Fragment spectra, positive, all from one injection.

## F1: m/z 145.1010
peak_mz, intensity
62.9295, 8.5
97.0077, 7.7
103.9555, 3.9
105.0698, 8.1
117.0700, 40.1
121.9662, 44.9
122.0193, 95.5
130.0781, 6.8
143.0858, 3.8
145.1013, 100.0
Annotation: Composition C11H13+; not identified further. This scan alone may not settle the call. Much of the strong signal is not assigned to this ion. Retention 299 s.

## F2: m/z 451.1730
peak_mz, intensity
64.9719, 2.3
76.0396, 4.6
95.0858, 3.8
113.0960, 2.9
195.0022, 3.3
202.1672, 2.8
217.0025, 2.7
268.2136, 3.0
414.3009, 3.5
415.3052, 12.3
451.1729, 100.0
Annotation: Tentative composition C24H28NaO7+. Another ion of the same compound would help confirm this. Retention 303 s.

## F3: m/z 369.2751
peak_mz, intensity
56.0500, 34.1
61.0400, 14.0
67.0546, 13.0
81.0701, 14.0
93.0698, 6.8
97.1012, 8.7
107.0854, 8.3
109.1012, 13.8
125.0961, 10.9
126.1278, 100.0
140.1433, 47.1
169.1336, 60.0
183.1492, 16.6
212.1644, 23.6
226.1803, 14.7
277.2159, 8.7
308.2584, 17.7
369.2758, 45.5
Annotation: Formula candidates: C20H37N2O4+, score 0.85. If right, neutral C20H36N2O4, [M+H]+. If C20H37N2O4+: main product ions: 308.2584 C19H34NO2+, 277.2159 C18H29O2+, 226.1803 C13H24NO2+, 212.1644 C12H22NO2+, 183.1492 C10H19N2O+, 169.1336 C9H17N2O+, 140.1433 C9H18N+, 126.1278 C8H16N+, 125.0961 C8H13O+, 109.1012 C8H13+, 107.0854 C8H11+, 97.1012 C7H13+, 93.0698 C7H9+, 81.0701 C6H9+, 67.0546 C5H7+, 56.0500 C3H6N+. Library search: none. Retention 296 s.

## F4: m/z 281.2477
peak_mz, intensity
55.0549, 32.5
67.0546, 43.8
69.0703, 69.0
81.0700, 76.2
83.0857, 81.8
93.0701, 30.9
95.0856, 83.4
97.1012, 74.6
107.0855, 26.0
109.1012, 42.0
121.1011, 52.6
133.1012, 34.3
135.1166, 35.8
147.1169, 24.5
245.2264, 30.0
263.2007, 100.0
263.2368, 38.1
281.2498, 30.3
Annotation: Composition C18H33O2+; not identified further. Estimated probability 1.00. Retention 311 s.
Annotated peaks: 55.0549 C4H7+ | 67.0546 C5H7+ | 69.0703 C5H9+ | 81.0700 C6H9+ | 83.0857 C6H11+ | 93.0701 C7H9+ | 95.0856 C7H11+ | 97.1012 C7H13+ | 107.0855 C8H11+ | 109.1012 C8H13+ | 133.1012 C10H13+ | 135.1166 C10H15+ | 147.1169 C11H15+ | 245.2264 C18H29+ (2 H2O lost) | 263.2368 C18H31O+ (H2O lost) | 281.2498 precursor
Chance of each structure for C18H34O3 [M+H-H2O]+: 10-Oxooctadecanoic acid, CCCCCCCCC(=O)CCCCCCCCC(=O)O: 30% | FA 18:1+1O, CCCCCCCCC1OC1CCCCCCCC(=O)O: 3% | none of these: 67%

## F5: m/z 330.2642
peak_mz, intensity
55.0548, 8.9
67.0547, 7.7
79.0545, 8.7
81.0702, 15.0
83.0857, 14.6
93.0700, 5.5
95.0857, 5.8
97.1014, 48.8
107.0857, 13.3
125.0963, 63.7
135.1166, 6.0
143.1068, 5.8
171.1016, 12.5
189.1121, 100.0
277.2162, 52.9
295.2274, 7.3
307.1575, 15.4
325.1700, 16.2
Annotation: Likely formula C18H32O4 ([M+NH4]+, ion C18H36NO4+). Class: Fatty Acyls. Estimated probability 0.72. Retention 323 s.
Annotated peaks: 55.0548 C4H7+ | 67.0547 C5H7+ | 79.0545 C6H7+ | 81.0702 C6H9+ | 83.0857 C6H11+ | 93.0700 C7H9+ | 95.0857 C7H11+ | 97.1014 C7H13+ | 107.0857 C8H11+ | 125.0963 C8H13O+ | 135.1166 C10H15+ | 143.1068 C8H15O2+ | 171.1016 C9H15O3+ | 189.1121 C9H17O4+ | 277.2162 C18H29O2+ (2 H2O + NH3 lost) | 295.2274 C18H31O3+ (H2O + NH3 lost)
Chance of each structure for C18H32O4 [M+NH4]+: 9-[(Z)-non-2-enoxy]-9-oxononanoic acid, CCCCCCC=CCOC(=O)CCCCCCCC(=O)O: 49% | none of these: 51%

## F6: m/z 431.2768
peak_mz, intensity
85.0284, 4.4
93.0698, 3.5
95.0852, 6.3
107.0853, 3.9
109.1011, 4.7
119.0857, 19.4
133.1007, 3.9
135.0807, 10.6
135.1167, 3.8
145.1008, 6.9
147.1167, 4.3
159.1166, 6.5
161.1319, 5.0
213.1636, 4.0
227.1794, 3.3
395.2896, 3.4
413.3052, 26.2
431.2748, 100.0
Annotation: Tentative composition C24H40NaO5+. Estimated probability 0.80. Retention 300 s.
Annotated peaks: 85.0284 C4H5O2+ | 93.0698 C7H9+ | 95.0852 C7H11+ | 107.0853 C8H11+ | 109.1011 C8H13+ | 119.0857 C9H11+ | 133.1007 C10H13+ | 135.0807 C9H11O+ | 135.1167 C10H15+ | 145.1008 C11H13+ | 147.1167 C11H15+ | 159.1166 C12H15+ | 161.1319 C12H17+ | 213.1636 C16H21+ | 227.1794 C17H23+ | 431.2748 precursor

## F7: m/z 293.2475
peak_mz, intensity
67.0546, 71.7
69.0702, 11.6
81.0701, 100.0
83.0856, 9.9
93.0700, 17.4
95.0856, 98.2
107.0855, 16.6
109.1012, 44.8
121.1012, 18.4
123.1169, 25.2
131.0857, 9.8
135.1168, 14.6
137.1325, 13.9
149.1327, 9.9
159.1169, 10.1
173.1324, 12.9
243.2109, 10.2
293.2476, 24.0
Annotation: Tentatively the lipid FA 18:3 methyl ester (C19H32O2, [M+H]+). Estimated probability 0.59. Retention 322 s.
Annotated peaks: 67.0546 C5H7+ | 69.0702 C5H9+ | 81.0701 C6H9+ | 83.0856 C6H11+ | 93.0700 C7H9+ | 95.0856 C7H11+ | 107.0855 C8H11+ | 109.1012 C8H13+ | 123.1169 C9H15+ | 131.0857 C10H11+ | 135.1168 C10H15+ | 137.1325 C10H17+ | 149.1327 C11H17+ | 159.1169 C12H15+ | 243.2109 C18H27+ (CH6O2 lost) | 293.2476 precursor

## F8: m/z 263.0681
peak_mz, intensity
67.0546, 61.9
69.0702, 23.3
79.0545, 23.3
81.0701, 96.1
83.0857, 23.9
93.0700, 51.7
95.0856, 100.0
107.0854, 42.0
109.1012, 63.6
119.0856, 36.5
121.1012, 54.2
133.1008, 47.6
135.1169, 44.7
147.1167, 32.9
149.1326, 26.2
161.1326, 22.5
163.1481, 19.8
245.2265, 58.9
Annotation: Tentative composition C15H12NaO3+. Another ion of the same compound would help confirm this. Retention 312 s.

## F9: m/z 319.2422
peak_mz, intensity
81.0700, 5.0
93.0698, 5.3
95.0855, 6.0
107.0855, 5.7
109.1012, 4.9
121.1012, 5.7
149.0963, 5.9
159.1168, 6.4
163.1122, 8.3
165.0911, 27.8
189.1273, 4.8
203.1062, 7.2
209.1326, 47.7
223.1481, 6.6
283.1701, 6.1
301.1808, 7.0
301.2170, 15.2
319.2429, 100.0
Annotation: Tentative composition C24H31+. Another ion of the same compound would help confirm this. Estimated probability 0.89. Retention 298 s.
Annotated peaks: 81.0700 C6H9+ | 93.0698 C7H9+ | 95.0855 C7H11+ | 107.0855 C8H11+ | 109.1012 C8H13+ | 159.1168 C12H15+ | 209.1326 C16H17+ | 223.1481 C17H19+ (C7H12 lost) | 319.2429 precursor

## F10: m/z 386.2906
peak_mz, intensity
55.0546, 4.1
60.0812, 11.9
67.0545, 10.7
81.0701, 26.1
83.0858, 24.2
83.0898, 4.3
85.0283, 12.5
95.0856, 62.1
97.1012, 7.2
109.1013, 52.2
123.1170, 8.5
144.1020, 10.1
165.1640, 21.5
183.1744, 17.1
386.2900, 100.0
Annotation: Composition C21H40NO5+; not identified further. Class: Fatty Acyls. Estimated probability 1.00. Retention 312 s.
Annotated peaks: 55.0546 C4H7+ | 60.0812 C3H10N+ | 67.0545 C5H7+ | 81.0701 C6H9+ | 83.0858 C6H11+ | 85.0283 C4H5O2+ | 95.0856 C7H11+ | 97.1012 C7H13+ | 109.1013 C8H13+ | 123.1170 C9H15+ | 144.1020 C7H14NO2+ | 165.1640 C12H21+ | 183.1744 C12H23O+ | 386.2900 precursor

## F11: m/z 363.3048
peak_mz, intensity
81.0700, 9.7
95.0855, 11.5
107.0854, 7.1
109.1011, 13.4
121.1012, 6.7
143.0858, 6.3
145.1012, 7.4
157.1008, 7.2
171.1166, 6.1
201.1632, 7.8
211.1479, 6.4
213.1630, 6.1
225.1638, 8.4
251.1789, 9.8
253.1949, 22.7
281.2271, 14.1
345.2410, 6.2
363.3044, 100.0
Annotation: Likely formula C27H42O2 ([M+H-2H2O]+, ion C27H39+). Estimated probability 0.73. Retention 305 s.
Annotated peaks: 81.0700 C6H9+ | 95.0855 C7H11+ | 107.0854 C8H11+ | 109.1011 C8H13+ | 143.0858 C11H11+ | 145.1012 C11H13+ | 157.1008 C12H13+ | 171.1166 C13H15+ | 201.1632 C15H21+ | 211.1479 C16H19+ | 213.1630 C16H21+ | 225.1638 C17H21+ | 251.1789 C19H23+ | 253.1949 C19H25+ | 281.2271 C21H29+ (C6H10 lost) | 363.3044 precursor
Chance of each structure for C27H42O2 [M+H-2H2O]+: CC(C)=CC(O)CC(C)C1CC=C2C3=C(CCC21C)C1(C)CCC(O)CC1CC3 (in silico): 8% | CC(CC=CC(C)(C)O)C1CCC2C3=CC=C4CC(O)CCC4(C)C3CCC21C (in silico): 4% | none of these: 88%

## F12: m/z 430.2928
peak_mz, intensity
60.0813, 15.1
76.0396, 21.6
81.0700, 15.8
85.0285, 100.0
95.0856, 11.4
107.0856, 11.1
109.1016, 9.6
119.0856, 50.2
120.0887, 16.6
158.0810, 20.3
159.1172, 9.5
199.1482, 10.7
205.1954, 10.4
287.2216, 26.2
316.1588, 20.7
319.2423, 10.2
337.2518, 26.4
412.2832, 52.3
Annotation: Losses from the precursor: H2O to 412.2832. Fragments with one fitting formula: 159.1172 C12H15+, 158.0810 C7H12NO3+, 119.0856 C9H11+, 109.1016 C8H13+, 107.0856 C8H11+, 95.0856 C7H11+, 85.0285 C4H5O2+, 81.0700 C6H9+, 76.0396 C2H6NO2+, 60.0813 C3H10N+. Formula candidates: C19H45NO7P+, score 0.21; C24H41NNaO4+, score 0.16. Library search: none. Retention 299 s.

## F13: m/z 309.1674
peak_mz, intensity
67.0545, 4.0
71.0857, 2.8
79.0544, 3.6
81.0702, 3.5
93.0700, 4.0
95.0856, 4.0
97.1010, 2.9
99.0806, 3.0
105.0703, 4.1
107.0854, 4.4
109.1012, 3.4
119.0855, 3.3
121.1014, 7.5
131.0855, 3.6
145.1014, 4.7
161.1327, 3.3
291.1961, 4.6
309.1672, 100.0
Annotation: Tentative composition C15H26NaO5+. Another ion of the same compound would help confirm this. Estimated probability 0.79. Retention 303 s.
Annotated peaks: 67.0545 C5H7+ | 71.0857 C5H11+ | 79.0544 C6H7+ | 81.0702 C6H9+ | 93.0700 C7H9+ | 95.0856 C7H11+ | 97.1010 C7H13+ | 99.0806 C6H11O+ | 105.0703 C8H9+ | 107.0854 C8H11+ | 109.1012 C8H13+ | 119.0855 C9H11+ | 131.0855 C10H11+ | 145.1014 C11H13+ | 161.1327 C12H17+ | 309.1672 precursor

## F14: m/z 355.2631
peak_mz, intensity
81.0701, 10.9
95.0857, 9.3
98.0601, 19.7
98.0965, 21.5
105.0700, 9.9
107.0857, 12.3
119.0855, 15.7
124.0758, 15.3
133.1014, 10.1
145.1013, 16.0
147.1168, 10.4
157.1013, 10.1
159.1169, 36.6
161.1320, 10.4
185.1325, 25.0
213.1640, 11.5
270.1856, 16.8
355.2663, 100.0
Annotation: Fragments with one fitting formula: 161.1320 C12H17+, 159.1169 C12H15+, 157.1013 C12H13+, 147.1168 C11H15+, 145.1013 C11H13+, 133.1014 C10H13+, 124.0758 C7H10NO+, 119.0855 C9H11+, 107.0857 C8H11+, 105.0700 C8H9+, 98.0965 C6H12N+, 98.0601 C5H8NO+, 95.0857 C7H11+, 81.0701 C6H9+. No formula scored well. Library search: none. Retention 306 s.

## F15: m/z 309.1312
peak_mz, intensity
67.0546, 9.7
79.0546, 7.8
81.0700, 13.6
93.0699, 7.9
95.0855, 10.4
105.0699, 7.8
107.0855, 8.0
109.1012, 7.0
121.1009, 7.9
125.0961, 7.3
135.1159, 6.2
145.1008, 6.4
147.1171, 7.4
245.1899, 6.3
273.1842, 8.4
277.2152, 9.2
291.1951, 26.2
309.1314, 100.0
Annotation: Tentative composition C14H22NaO6+. Estimated probability 0.50. Retention 294 s.
Annotated peaks: 67.0546 C5H7+ | 79.0546 C6H7+ | 81.0700 C6H9+ | 93.0699 C7H9+ | 95.0855 C7H11+ | 105.0699 C8H9+ | 107.0855 C8H11+ | 109.1012 C8H13+ | 125.0961 C8H13O+ | 145.1008 C11H13+ | 147.1171 C11H15+ | 309.1314 precursor

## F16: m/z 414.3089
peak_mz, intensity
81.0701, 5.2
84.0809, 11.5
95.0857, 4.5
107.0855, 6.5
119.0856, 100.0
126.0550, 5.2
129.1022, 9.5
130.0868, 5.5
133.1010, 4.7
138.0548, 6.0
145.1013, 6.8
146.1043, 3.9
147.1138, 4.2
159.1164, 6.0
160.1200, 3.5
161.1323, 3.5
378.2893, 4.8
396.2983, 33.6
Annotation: Losses from the precursor: H2O to 396.2983. Fragments with one fitting formula: 159.1164 C12H15+, 145.1013 C11H13+, 138.0548 C7H8NO2+, 130.0868 C6H12NO2+, 129.1022 C6H13N2O+, 126.0550 C6H8NO2+, 119.0856 C9H11+, 107.0855 C8H11+, 84.0809 C5H10N+, 81.0701 C6H9+. Formula candidates: C23H41N3NaO2+, score 0.16. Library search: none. Retention 320 s.

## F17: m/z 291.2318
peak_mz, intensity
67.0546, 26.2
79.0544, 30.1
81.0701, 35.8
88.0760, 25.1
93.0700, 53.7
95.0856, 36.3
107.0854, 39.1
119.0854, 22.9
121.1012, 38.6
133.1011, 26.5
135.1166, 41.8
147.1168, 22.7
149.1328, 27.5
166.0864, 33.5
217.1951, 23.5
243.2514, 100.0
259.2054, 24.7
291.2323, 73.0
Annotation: Composition C19H31O2+; not identified further. Estimated probability 1.00. Retention 308 s.
Annotated peaks: 67.0546 C5H7+ | 79.0544 C6H7+ | 81.0701 C6H9+ | 93.0700 C7H9+ | 95.0856 C7H11+ | 107.0854 C8H11+ | 119.0854 C9H11+ | 133.1011 C10H13+ | 135.1166 C10H15+ | 147.1168 C11H15+ | 149.1328 C11H17+ | 217.1951 C16H25+ (C3H6O2 lost) | 259.2054 C18H27O+ (CH4O lost) | 291.2323 precursor

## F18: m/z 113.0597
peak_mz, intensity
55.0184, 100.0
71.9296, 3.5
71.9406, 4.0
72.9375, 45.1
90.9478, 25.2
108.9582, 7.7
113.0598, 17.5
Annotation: Composition C6H9O2+; not identified further. This scan alone may not settle the call. Estimated probability 0.97. Retention 316 s.
Annotated peaks: 55.0184 C3H3O+ (C3H6O lost) | 113.0598 precursor
Chance of each structure for C6H10O3 [M+H-H2O]+: 2-hydroxypropyl prop-2-enoate, C=CC(=O)OCC(C)O: 8% | 3-hydroxypropyl prop-2-enoate, C=CC(=O)OCCCO: 3% | none of these: 89%

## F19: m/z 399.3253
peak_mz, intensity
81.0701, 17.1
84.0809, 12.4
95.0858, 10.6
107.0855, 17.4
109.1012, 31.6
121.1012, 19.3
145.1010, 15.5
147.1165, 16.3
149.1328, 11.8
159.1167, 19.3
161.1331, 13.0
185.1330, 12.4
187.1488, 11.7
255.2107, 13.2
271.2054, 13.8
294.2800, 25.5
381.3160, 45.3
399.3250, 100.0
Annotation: Fragments with one fitting formula: 159.1167 C12H15+, 149.1328 C11H17+, 147.1165 C11H15+, 145.1010 C11H13+, 109.1012 C8H13+, 107.0855 C8H11+, 95.0858 C7H11+, 84.0809 C5H10N+, 81.0701 C6H9+. No formula scored well. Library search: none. Retention 320 s.

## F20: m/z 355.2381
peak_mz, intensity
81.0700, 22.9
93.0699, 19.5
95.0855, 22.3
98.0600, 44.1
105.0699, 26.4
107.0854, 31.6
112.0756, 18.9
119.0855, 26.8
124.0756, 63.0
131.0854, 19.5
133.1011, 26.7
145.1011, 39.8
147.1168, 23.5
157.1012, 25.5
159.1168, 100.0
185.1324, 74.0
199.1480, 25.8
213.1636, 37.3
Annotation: Tentative composition C22H31N2O2+. This scan alone may not settle the call. Estimated probability 0.81. Retention 295 s.
Annotated peaks: 81.0700 C6H9+ | 93.0699 C7H9+ | 95.0855 C7H11+ | 98.0600 C5H8NO+ | 105.0699 C8H9+ | 107.0854 C8H11+ | 112.0756 C6H10NO+ | 119.0855 C9H11+ | 124.0756 C7H10NO+ | 131.0854 C10H11+ | 133.1011 C10H13+ | 145.1011 C11H13+ | 147.1168 C11H15+ | 157.1012 C12H13+ | 159.1168 C12H15+ | 185.1324 C14H17+ | 199.1480 C15H19+ | 213.1636 C16H21+

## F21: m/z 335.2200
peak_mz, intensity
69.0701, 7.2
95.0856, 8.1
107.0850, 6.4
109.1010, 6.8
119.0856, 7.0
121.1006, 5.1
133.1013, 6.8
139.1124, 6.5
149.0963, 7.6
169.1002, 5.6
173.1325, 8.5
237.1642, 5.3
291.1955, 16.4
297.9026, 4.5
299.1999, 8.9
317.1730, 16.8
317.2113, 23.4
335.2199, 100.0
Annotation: Tentative composition C18H32NaO4+. This scan alone may not settle the call. Estimated probability 0.69. Retention 289 s.
Annotated peaks: 69.0701 C5H9+ | 95.0856 C7H11+ | 107.0850 C8H11+ | 109.1010 C8H13+ | 119.0856 C9H11+ | 133.1013 C10H13+ | 139.1124 C9H15O+ | 149.0963 C10H13O+ | 173.1325 C13H17+ | 335.2199 precursor

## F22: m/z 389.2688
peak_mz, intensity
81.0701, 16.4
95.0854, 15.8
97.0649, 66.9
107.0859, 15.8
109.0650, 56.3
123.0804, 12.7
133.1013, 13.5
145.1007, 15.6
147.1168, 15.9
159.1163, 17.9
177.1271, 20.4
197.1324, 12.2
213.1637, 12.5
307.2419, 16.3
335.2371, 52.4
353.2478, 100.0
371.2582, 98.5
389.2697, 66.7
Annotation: Tentatively 12beta-Hydroxy-3-oxochol-4-en-24-oic Acid, CC(CCC(=O)O)C1CCC2C3CCC4=CC(=O)CCC4(C)C3CC(O)C12C or a related isomer (C24H36O4, [M+H]+). Class: Steroids and steroid derivatives. Estimated probability 0.50. Retention 316 s.
Annotated peaks: 81.0701 C6H9+ | 95.0854 C7H11+ | 97.0649 C6H9O+ | 107.0859 C8H11+ | 109.0650 C7H9O+ | 123.0804 C8H11O+ | 133.1013 C10H13+ | 145.1007 C11H13+ | 147.1168 C11H15+ | 159.1163 C12H15+ | 177.1271 C12H17O+ | 197.1324 C15H17+ | 213.1637 C16H21+ | 307.2419 C23H31+ (CH6O4 lost) | 335.2371 C24H31O+ (3 H2O lost) | 353.2478 C24H33O2+ (2 H2O lost) | 371.2582 C24H35O3+ (H2O lost) | 389.2697 precursor
Chance of each structure for C24H36O4 [M+H]+: 12beta-Hydroxy-3-oxochol-4-en-24-oic Acid, CC(CCC(=O)O)C1CCC2C3CCC4=CC(=O)CCC4(C)C3CC(O)C12C: 34% | 6beta-Hydroxy-3-oxochol-4-en-24-oic Acid, CC(CCC(=O)O)C1CCC2C3CC(O)C4=CC(=O)CCC4(C)C3CCC12C: 5% | none of these: 61%

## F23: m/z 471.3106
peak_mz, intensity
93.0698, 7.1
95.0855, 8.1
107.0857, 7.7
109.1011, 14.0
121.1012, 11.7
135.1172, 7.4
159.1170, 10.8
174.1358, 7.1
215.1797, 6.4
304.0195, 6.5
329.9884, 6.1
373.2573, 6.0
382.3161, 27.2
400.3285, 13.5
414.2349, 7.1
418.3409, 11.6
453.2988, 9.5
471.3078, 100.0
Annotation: Fragments with one fitting formula: 159.1170 C12H15+, 135.1172 C10H15+, 109.1011 C8H13+, 107.0857 C8H11+, 95.0855 C7H11+, 93.0698 C7H9+. No formula scored well. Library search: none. Retention 307 s.

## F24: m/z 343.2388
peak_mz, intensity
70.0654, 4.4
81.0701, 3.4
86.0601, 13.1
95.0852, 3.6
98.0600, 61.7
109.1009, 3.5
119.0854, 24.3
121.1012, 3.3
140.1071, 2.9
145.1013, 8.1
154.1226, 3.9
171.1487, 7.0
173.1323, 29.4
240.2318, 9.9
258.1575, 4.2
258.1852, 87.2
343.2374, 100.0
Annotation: Fragments with one fitting formula: 173.1323 C13H17+, 145.1013 C11H13+, 119.0854 C9H11+, 98.0600 C5H8NO+, 86.0601 C4H8NO+, 70.0654 C4H8N+. Formula candidates: C21H31N2O2+, score 0.18. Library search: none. Retention 294 s.

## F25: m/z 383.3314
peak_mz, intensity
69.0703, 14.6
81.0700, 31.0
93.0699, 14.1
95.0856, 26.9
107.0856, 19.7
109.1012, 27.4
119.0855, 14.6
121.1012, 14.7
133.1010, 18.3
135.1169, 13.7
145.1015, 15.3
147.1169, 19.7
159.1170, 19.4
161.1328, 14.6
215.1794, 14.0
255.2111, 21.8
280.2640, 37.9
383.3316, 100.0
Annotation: Composition C27H43O+; not identified further. Class: Steroids and steroid derivatives. Estimated probability 0.99. Retention 313 s.
Annotated peaks: 69.0703 C5H9+ | 81.0700 C6H9+ | 93.0699 C7H9+ | 95.0856 C7H11+ | 107.0856 C8H11+ | 109.1012 C8H13+ | 119.0855 C9H11+ | 133.1010 C10H13+ | 135.1169 C10H15+ | 145.1015 C11H13+ | 147.1169 C11H15+ | 159.1170 C12H15+ | 161.1328 C12H17+ | 215.1794 C16H23+ | 255.2111 C19H27+ | 383.3316 precursor
Chance of each structure: 16alpha,27-dihydroxycholesterol, CC(CO)CCCC(C)C1C(O)CC2C3CC=C4CC(O)CCC4(C)C3CCC21C as [M+H-2H2O]+: 7% | CC(C)=CCC(O)C(C)C1CCC2C3CC=C4CC(O)CCC4(C)C3CCC12C as [M+H-H2O]+: 6% | CC(O)(CCCCCCO)C1CCC2C3CC=C4CC(O)CCC4(C)C3CCC21C as [M+H-2H2O]+: 5% | C=C(C)CC=CC(C)C1CCC2C3CC=C4CC(O)CCC4(C)C3CCC12C as [M+H]+: 4% | none of these: 78%

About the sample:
Source given for the study: environmental samples
Instrument: Q Exactive
Preparation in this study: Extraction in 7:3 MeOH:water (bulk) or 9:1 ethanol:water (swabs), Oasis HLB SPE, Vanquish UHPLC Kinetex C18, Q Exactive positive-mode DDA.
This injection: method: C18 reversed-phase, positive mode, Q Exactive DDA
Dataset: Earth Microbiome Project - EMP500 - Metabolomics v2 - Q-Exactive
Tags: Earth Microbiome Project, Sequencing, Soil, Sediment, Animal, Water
